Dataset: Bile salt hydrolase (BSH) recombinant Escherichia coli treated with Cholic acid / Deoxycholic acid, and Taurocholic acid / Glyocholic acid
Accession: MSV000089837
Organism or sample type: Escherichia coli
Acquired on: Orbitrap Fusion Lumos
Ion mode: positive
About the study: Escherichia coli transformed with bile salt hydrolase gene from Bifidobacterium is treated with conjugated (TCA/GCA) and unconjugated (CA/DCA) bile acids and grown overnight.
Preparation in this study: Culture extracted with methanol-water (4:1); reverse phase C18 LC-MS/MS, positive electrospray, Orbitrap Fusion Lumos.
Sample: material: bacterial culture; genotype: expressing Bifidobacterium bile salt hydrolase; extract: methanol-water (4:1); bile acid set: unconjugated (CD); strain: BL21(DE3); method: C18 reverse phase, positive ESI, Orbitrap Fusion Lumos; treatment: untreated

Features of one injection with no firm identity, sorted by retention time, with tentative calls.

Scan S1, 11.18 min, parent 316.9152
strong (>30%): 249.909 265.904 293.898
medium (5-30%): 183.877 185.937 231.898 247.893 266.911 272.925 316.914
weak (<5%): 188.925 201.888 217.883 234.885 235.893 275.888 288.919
Reads as inorganic or metal-containing ion.

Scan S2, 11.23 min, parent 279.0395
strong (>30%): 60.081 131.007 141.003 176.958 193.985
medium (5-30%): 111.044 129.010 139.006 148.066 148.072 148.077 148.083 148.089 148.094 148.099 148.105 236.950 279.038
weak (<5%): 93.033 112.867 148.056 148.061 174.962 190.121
Fragments with one fitting formula: 111.044 C6H7O2+, 60.081 C3H10N+.

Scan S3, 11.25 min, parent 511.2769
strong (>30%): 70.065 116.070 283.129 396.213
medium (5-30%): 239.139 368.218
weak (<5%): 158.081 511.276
Fragments with one fitting formula: 116.070 C5H10NO2+, 70.065 C4H8N+. Often a marker: 70.065 (proline immonium); isomers are possible. Ranked ion formulas (unconfirmed): C24H39N4O8+, score 0.21.

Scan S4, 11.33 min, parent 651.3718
strong (>30%): 244.129 [C10H18N3O4+]
medium (5-30%): 147.076 [C5H11N2O3+] 148.083 309.181 [C16H25N2O4+] 408.250
weak (<5%): 130.050 148.066 148.072 148.077 148.089 148.094 227.103
Likely formula C31H50N6O9 ([M+H]+, ion C31H51N6O9+).

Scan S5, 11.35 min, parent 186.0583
strong (>30%): 93.057 [C6H7N+•] 106.065 [C7H8N+ (CH4O2S lost)] 186.058 [precursor]
medium (5-30%): 168.047 [C8H10NOS+ (H2O lost)]
weak (<5%): 58.065 100.967 117.970 118.977 147.982 148.058 148.064 148.069 148.074 148.080 148.085 148.091 148.096 148.101 148.106 150.037 162.967
Likely formula C8H11NO2S ([M+H]+, ion C8H12NO2S+). Likely class: Pyridines and derivatives.

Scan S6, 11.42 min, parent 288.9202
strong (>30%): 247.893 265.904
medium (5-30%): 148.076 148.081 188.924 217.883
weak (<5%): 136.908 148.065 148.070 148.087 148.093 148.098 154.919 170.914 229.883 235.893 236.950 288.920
Reads as inorganic or metal-containing ion.

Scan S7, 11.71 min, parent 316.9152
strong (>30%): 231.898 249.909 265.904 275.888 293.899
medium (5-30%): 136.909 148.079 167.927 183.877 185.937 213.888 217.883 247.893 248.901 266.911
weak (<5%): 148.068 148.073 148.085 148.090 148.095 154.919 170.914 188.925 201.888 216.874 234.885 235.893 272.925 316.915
Reads as inorganic or metal-containing ion.

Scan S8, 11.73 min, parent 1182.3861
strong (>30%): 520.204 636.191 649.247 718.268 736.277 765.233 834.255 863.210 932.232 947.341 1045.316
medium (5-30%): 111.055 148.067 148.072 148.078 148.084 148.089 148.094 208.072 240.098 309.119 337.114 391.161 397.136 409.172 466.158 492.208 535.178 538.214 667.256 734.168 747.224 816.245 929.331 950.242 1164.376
Precursor loses H2O to 1164.376. Fragments with one fitting formula: 111.055 C5H7N2O+.

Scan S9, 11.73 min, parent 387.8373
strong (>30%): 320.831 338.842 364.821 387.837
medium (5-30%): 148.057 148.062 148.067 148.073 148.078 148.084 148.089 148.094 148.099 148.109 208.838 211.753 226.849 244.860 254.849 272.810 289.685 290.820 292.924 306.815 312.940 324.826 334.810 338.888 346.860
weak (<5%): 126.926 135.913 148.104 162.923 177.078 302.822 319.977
Reads as inorganic or metal-containing ion.

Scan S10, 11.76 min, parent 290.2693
strong (>30%): 242.248 [C15H32NO+ (CH4O2 lost)] 290.269 [precursor]
medium (5-30%): 88.076 [C4H10NO+] 148.076 148.082
weak (<5%): 57.070 [C4H9+] 58.065 [C3H8N+] 59.925 61.023 74.060 [C3H8NO+] 118.011 118.086 [C5H12NO2+] 122.081 [C4H12NO3+] 148.055 148.061 148.066 148.071 148.088 148.093 148.098 148.104 177.967 244.043 265.904 266.905
Ion formula probably C16H36NO3+.

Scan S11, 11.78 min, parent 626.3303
strong (>30%): 178.061 [C8H8N3O2+] 183.149 [C10H19N2O+] 206.056 [C9H8N3O3+] 211.144 [C11H19N2O2+] 273.135 [C14H17N4O2+] 301.129 [C15H17N4O3+] 326.207 [C16H28N3O4+] 398.183 [C20H24N5O4+] 511.266 [C26H35N6O5+]
medium (5-30%): 95.010 100.991 116.070 [C5H10NO2+] 148.057 148.062 148.067 148.072 148.078 148.083 148.089 148.094 148.099 173.196 182.024 187.099 229.154 [C11H21N2O3+] 331.863 483.271 [C25H35N6O4+] 530.183 579.820 585.793 597.994 600.738 607.123 622.702
Likely formula C31H43N7O7 ([M+H]+, ion C31H44N7O7+).

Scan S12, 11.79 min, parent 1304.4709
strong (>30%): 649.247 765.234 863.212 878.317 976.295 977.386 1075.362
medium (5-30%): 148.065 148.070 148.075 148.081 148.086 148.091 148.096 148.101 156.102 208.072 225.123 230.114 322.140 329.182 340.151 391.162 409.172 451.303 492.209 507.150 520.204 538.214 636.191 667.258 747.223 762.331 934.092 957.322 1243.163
Fragments with one fitting formula: 156.102 C8H14NO2+.

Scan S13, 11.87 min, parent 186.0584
strong (>30%): 106.065 [C7H8N+ (CH4O2S lost)] 186.058 [precursor]
medium (5-30%): 93.057 [C6H7N+•] 168.047 [C8H10NOS+ (H2O lost)]
weak (<5%): 59.940 62.929 100.967 118.977 121.966 148.064 148.069 148.075 148.080 148.086 148.091 148.096 148.101 148.116
Likely formula C8H11NO2S ([M+H]+, ion C8H12NO2S+). Likely class: Pyridines and derivatives.

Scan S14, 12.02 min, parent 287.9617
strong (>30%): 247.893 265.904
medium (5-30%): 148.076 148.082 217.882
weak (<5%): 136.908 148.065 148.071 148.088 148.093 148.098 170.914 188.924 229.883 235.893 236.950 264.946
Reads as inorganic or metal-containing ion.

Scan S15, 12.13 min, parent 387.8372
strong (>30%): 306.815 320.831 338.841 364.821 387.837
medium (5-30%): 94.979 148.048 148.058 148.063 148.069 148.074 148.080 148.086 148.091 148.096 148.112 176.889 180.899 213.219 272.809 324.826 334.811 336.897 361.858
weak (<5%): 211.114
Reads as inorganic or metal-containing ion.

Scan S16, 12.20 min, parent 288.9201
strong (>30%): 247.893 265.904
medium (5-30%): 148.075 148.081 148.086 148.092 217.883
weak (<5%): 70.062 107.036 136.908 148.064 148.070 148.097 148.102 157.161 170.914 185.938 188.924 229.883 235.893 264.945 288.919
Reads as inorganic or metal-containing ion.
